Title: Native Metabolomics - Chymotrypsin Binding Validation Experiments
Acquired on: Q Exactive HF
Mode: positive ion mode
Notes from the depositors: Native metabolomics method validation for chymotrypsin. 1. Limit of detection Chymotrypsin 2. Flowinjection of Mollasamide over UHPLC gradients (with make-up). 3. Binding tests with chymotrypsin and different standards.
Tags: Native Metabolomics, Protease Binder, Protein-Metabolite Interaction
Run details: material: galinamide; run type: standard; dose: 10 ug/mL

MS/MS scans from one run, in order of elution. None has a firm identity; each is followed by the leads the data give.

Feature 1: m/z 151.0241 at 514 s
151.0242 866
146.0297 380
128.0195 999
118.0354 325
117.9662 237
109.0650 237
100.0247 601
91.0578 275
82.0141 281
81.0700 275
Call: Not annotated.

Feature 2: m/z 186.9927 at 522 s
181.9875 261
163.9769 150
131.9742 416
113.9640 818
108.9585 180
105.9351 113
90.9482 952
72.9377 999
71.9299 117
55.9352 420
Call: Reads as inorganic or metal-containing ion. (p = 0.80)

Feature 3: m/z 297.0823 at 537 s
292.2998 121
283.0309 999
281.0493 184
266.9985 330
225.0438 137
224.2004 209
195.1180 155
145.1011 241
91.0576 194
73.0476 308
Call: Probably not a sample metabolite as such: iron adduct ion, FeC10H25O4S+. (p = 0.68)

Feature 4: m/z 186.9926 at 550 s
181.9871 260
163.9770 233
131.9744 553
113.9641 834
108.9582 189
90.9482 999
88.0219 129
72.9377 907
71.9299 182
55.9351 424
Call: Reads as inorganic or metal-containing ion. (p = 0.80)

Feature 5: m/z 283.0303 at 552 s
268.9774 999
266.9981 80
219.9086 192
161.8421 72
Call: Reads as inorganic or metal-containing ion. (p = 0.65)

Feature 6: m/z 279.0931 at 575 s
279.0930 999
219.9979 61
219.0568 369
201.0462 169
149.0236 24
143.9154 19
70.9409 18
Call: Tentative composition C18H16OP+.

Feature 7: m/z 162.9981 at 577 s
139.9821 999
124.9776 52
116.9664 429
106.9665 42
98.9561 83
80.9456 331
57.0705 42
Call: Reads as inorganic or metal-containing ion. (p = 0.80)

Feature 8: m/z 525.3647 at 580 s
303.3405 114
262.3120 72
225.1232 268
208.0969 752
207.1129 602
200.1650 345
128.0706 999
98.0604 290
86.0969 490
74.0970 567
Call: Candidate ion formulas, none certain: C27H49N4O6+ (score 0.33, explains 78%). Fragments with one fitting formula: 128.0706 C6H10NO2+, 98.0604 C5H8NO+, 86.0969 C5H12N+, 74.0970 C4H12N+.

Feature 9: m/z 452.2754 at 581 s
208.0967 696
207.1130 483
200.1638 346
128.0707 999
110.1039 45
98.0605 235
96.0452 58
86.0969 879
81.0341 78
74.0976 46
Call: Fragments with one fitting formula: 128.0707 C6H10NO2+, 98.0605 C5H8NO+, 86.0969 C5H12N+, 81.0341 C5H5O+.

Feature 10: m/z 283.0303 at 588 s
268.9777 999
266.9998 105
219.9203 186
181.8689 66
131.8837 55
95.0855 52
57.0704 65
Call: Fragments with one fitting formula: 57.0704 C4H9+.

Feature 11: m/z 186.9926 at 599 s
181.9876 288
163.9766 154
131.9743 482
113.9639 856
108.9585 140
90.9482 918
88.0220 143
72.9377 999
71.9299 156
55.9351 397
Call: Reads as inorganic or metal-containing ion. (p = 0.80)

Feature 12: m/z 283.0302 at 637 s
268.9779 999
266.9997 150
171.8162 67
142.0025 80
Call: Reads as inorganic or metal-containing ion. (p = 0.65)

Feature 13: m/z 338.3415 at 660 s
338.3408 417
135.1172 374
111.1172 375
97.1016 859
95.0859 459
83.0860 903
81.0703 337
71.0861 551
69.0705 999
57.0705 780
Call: Ion C22H44NO+, likely [M+H]+ of C22H43NO; structure open. Class: Fatty Acyls. (p = 0.93).
Peak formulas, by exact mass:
  57.0705 C4H9+
  69.0705 C5H9+
  71.0861 C5H11+
  81.0703 C6H9+
  83.0860 C6H11+
  95.0859 C7H11+
  97.1016 C7H13+
  111.1172 C8H15+
  135.1172 C10H15+
  338.3408 C22H44NO+ (precursor)

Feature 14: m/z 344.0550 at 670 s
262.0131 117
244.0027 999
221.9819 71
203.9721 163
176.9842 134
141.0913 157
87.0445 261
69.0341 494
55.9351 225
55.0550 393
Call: Probably not a sample metabolite as such: iron adduct ion, FeC13H20O7+. (p = 0.55)

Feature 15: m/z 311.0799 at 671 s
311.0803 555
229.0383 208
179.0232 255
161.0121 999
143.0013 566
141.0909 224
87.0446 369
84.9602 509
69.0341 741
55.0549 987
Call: Fragments with one fitting formula: 87.0446 C4H7O2+, 69.0341 C4H5O+.

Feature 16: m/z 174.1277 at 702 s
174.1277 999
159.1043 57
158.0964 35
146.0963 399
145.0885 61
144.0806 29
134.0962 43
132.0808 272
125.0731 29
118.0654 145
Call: [M+H]+ of C12H15N, probably 2,2,4-Trimethyl-1,2-dihydroquinoline, CC1=CC(C)(C)Nc2ccccc21. Class: Quinolines and derivatives. (p = 0.83).
Peak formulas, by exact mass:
  118.0654 C8H8N+ loss of C4H8
  132.0808 C9H10N+ loss of C3H6
  134.0962 C9H12N+ loss of C3H4
  144.0806 C10H10N+ loss of C2H6
  145.0885 C10H11N+•
  146.0963 C10H12N+ loss of C2H4
  158.0964 C11H12N+ loss of CH4
  159.1043 C11H13N+•
  174.1277 C12H16N+ (precursor)
Ranked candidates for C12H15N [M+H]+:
  2,2,4-Trimethyl-1,2-dihydroquinoline, CC1=CC(C)(C)Nc2ccccc21 (83%)
  none of these (17%)

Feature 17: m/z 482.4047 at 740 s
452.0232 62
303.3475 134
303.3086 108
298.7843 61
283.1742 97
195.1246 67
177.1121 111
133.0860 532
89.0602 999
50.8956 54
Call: Ion C25H56NO7+, likely [M+NH4]+ of C25H52O7; structure open. Class: Organooxygen compounds. A better scan would help confirm this. (p = 0.87).
Ranked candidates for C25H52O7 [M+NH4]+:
  CCCCCCCCCCCCCOCCOCCOCCOCCOCCOCCO (17%)
  CCCCCCCCCCCC(C)OCCOCCOCCOCCOCCOCCO (in silico) (10%)
  CC(C)CCCCCCCCCCOCCOCCOCCOCCOCCOCCO (3%)
  none of these (70%)

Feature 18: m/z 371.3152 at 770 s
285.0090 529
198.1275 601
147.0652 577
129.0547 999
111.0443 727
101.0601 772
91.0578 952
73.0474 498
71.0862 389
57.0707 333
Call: [M+H]+ of C22H42O4; a weak lead is Di(2-ethylhexyl) adipate, CCCCC(CC)COC(=O)CCCCC(=O)OCC(CC)CCCC or something close to it. Class: Fatty Acyls. (p = 0.59).
Peak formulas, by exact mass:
  57.0707 C4H9+
  71.0862 C5H11+
  101.0601 C5H9O2+
  111.0443 C6H7O2+
  129.0547 C6H9O3+
  147.0652 C6H11O4+
Ranked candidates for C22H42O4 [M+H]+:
  Di(2-ethylhexyl) adipate, CCCCC(CC)COC(=O)CCCCC(=O)OCC(CC)CCCC (31%)
  Dioctyl adipate, CCCCCCCCOC(=O)CCCCC(=O)OCCCCCCCC (9%)
  none of these (60%)

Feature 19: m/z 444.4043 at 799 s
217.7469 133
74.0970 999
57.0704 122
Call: Tentative composition C26H54NO4+. (p = 0.83).
Peak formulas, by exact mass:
  57.0704 C4H9+
  74.0970 C4H12N+
Ranked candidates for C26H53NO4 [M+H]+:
  (1-hydroxy-3-octadecoxypropan-2-yl) N-butylcarbamate, CCCCCCCCCCCCCCCCCCOCC(CO)OC(=O)NCCCC (22%)
  none of these (78%)

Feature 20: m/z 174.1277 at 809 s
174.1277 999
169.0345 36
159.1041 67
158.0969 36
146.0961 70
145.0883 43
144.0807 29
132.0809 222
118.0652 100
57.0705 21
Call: [M+H]+ of C12H15N, probably 2,2,4-Trimethyl-1,2-dihydroquinoline, CC1=CC(C)(C)Nc2ccccc21. Class: Quinolines and derivatives. (p = 0.86).
Peak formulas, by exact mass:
  57.0705 C4H9+
  118.0652 C8H8N+ loss of C4H8
  132.0809 C9H10N+ loss of C3H6
  144.0807 C10H10N+ loss of C2H6
  145.0883 C10H11N+•
  146.0961 C10H12N+ loss of C2H4
  158.0969 C11H12N+ loss of CH4
  159.1041 C11H13N+•
  174.1277 C12H16N+ (precursor)
Ranked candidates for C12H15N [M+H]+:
  2,2,4-Trimethyl-1,2-dihydroquinoline, CC1=CC(C)(C)Nc2ccccc21 (86%)
  none of these (14%)

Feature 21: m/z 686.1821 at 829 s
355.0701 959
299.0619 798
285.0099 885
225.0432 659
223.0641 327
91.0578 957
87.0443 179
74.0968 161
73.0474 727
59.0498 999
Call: Fragments with one fitting formula: 87.0443 C4H7O2+, 74.0968 C4H12N+.

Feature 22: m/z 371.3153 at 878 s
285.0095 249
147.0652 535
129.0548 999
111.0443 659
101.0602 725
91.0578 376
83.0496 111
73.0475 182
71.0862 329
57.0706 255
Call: [M+H]+ of C22H42O4, probably Di(2-ethylhexyl) adipate, CCCCC(CC)COC(=O)CCCCC(=O)OCC(CC)CCCC. Class: Fatty Acyls. (p = 0.86).
Peak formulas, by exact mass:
  57.0706 C4H9+ from *CCCC
  71.0862 C5H11+
  83.0496 C5H7O+
  101.0602 C5H9O2+
  111.0443 C6H7O2+
  129.0548 C6H9O3+
  147.0652 C6H11O4+
Ranked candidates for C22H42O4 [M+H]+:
  Di(2-ethylhexyl) adipate, CCCCC(CC)COC(=O)CCCCC(=O)OCC(CC)CCCC (86%)
  none of these (14%)

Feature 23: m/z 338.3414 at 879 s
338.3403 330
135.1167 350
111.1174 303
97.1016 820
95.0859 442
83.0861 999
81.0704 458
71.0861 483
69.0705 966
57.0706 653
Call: Ion C22H44NO+, likely [M+H]+ of C22H43NO; structure open. Class: Fatty Acyls. (p = 0.94).
Peak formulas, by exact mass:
  57.0706 C4H9+
  69.0705 C5H9+
  71.0861 C5H11+
  81.0704 C6H9+
  83.0861 C6H11+
  95.0859 C7H11+
  97.1016 C7H13+
  111.1174 C8H15+
  135.1167 C10H15+
  338.3403 C22H44NO+ (precursor)

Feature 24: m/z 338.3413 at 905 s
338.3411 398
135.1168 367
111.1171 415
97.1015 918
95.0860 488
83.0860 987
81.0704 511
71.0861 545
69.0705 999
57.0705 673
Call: Ion C22H44NO+, likely [M+H]+ of C22H43NO; structure open. Class: Fatty Acyls. (p = 0.94).
Peak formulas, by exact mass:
  57.0705 C4H9+
  69.0705 C5H9+
  71.0861 C5H11+
  81.0704 C6H9+
  83.0860 C6H11+
  95.0860 C7H11+
  97.1015 C7H13+
  111.1171 C8H15+
  135.1168 C10H15+
  338.3411 C22H44NO+ (precursor)

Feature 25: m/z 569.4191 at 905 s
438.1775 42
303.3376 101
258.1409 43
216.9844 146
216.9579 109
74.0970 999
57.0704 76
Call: Fragments with one fitting formula: 74.0970 C4H12N+, 57.0704 C4H9+.

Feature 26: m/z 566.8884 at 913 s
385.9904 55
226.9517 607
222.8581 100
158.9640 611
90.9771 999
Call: Reads as inorganic or metal-containing ion. (p = 0.80)

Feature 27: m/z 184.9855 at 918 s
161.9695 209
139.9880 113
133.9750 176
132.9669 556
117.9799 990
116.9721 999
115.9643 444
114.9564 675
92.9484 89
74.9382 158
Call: Reads as inorganic or metal-containing ion. (p = 0.80)

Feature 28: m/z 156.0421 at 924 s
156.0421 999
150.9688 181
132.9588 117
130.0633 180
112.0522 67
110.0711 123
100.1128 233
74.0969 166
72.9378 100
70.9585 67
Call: Mass differences fit CO2 to 112.0522.

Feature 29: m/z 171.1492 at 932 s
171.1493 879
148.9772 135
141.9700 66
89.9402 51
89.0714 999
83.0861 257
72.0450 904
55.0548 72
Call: Ion C9H19N2O+, likely [M+H]+ of C9H18N2O; structure open. (p = 0.89).
Peak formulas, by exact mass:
  55.0548 C4H7+
  72.0450 C3H6NO+ loss of C6H13N
  83.0861 C6H11+ loss of C3H8N2O
  89.0714 C3H9N2O+ loss of C6H10
  171.1493 C9H19N2O+ (precursor)
Ranked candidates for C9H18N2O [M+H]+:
  3-Cyclohexyl-1,1-dimethylurea, CN(C)C(=O)NC1CCCCC1 (24%)
  none of these (76%)

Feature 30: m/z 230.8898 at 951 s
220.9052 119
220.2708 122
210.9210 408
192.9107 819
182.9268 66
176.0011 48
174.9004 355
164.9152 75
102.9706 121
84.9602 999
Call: Reads as inorganic or metal-containing ion. (p = 0.80)

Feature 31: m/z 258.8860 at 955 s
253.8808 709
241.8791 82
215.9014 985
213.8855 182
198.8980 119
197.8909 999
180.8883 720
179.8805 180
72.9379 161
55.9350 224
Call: Reads as inorganic or metal-containing ion. (p = 0.80)

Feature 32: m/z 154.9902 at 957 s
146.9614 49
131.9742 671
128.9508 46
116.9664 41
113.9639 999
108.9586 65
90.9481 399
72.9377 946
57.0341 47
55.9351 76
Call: Reads as inorganic or metal-containing ion. (p = 0.80)

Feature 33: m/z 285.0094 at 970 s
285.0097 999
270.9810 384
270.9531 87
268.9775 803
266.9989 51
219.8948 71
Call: Reads as inorganic or metal-containing ion. (p = 0.80)

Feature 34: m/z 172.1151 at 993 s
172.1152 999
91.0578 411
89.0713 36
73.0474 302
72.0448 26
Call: No confident match or formula.
